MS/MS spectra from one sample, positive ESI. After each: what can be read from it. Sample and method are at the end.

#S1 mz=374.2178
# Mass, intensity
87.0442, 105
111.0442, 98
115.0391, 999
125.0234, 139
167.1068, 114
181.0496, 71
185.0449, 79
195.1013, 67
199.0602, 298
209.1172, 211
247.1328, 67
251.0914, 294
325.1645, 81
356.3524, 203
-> Tentative composition C18H32NO7+. Another ion of the same compound would help confirm this. Estimated probability 0.85. tR 9.0 min.
Annotated peaks: 87.0442 C4H7O2+ | 111.0442 C6H7O2+ | 115.0391 C5H7O3+ | 125.0234 C6H5O3+ | 167.1068 C10H15O2+ | 181.0496 C9H9O4+ loss of C9H23NO3 | 185.0449 C8H9O5+ loss of C10H23NO2 | 195.1013 C11H15O3+ loss of C7H17NO4 | 199.0602 C9H11O5+ loss of C9H21NO2 | 209.1172 C12H17O3+ loss of C6H15NO4 | 247.1328 C15H19O3+ loss of C3H13NO4 | 325.1645 C17H25O6+ loss of CH7NO

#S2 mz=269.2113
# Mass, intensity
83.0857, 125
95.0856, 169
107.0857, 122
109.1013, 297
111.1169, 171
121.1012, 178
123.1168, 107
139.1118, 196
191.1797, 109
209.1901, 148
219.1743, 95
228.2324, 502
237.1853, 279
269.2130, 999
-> Tentative composition C16H29O3+. Estimated probability 0.81. tR 10.8 min.
Annotated peaks: 83.0857 C6H11+ loss of C10H18O3 | 95.0856 C7H11+ loss of C9H18O3 | 107.0857 C8H11+ loss of C8H18O3 | 109.1013 C8H13+ loss of C8H16O3 | 111.1169 C8H15+ loss of C8H14O3 | 121.1012 C9H13+ loss of C7H16O3 | 123.1168 C9H15+ loss of C7H14O3 | 139.1118 C9H15O+ loss of C7H14O2 | 191.1797 C14H23+ loss of C2H6O3 | 209.1901 C14H25O+ loss of C2H4O2 | 219.1743 C15H23O+ loss of CH6O2 | 237.1853 C15H25O2+ loss of CH4O | 269.2130 C16H29O3+ precursor

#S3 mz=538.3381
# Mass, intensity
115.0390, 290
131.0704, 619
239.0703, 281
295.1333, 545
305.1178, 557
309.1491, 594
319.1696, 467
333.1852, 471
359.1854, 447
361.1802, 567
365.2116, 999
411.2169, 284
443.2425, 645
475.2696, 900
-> By mass alone: 131.0704 C6H11O3+, 115.0390 C5H7O3+. Formula: undetermined. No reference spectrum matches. tR 10.9 min.

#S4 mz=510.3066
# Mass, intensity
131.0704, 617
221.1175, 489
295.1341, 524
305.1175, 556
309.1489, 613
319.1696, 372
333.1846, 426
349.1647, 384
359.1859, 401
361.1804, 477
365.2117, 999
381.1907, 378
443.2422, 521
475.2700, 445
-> Neutral losses: H2O + NH3 to 475.2700. By mass alone: 131.0704 C6H11O3+. Formula: undetermined. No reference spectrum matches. tR 10.9 min.

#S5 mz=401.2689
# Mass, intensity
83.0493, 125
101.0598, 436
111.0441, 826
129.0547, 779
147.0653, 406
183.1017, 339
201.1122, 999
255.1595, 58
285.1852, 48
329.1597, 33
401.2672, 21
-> Tentative composition C25H37O4+. Estimated probability 0.69. tR 11.7 min.
Candidates for C25H36O4 [M+H]+, with the chance of each: 0.17 Oleiferinone, O=C(CCCCCCCCCCCCc1ccccc1)C1=C(O)C(O)CCC1=O | 0.83 something else
Annotated peaks: 83.0493 C5H7O+ | 101.0598 C5H9O2+ | 111.0441 C6H7O2+ | 129.0547 C6H9O3+ | 147.0653 C6H11O4+ | 183.1017 C10H15O3+ | 201.1122 C10H17O4+ | 255.1595 C14H23O4+ loss of C11H14 | 285.1852 C19H25O2+ loss of C6H12O2 | 401.2672 C25H37O4+ precursor

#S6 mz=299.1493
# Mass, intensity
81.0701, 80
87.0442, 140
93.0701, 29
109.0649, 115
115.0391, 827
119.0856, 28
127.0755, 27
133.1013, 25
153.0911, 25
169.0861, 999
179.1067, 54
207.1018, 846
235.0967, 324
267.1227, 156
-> Likely formula C15H22O6 ([M+H]+, ion C15H23O6+). Estimated probability 0.85. tR 8.9 min.
Annotated peaks: 81.0701 C6H9+ | 87.0442 C4H7O2+ | 109.0649 C7H9O+ loss of C8H14O5 | 115.0391 C5H7O3+ loss of C10H16O3 | 169.0861 C9H13O3+ loss of C6H10O3 | 179.1067 C11H15O2+ loss of C4H8O4 | 207.1018 C12H15O3+ loss of C3H8O3 | 235.0967 C13H15O4+ loss of C2H8O2 | 267.1227 C14H19O5+ loss of CH4O

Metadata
Source given for the study: environmental samples
Instrument: Q Exactive
Study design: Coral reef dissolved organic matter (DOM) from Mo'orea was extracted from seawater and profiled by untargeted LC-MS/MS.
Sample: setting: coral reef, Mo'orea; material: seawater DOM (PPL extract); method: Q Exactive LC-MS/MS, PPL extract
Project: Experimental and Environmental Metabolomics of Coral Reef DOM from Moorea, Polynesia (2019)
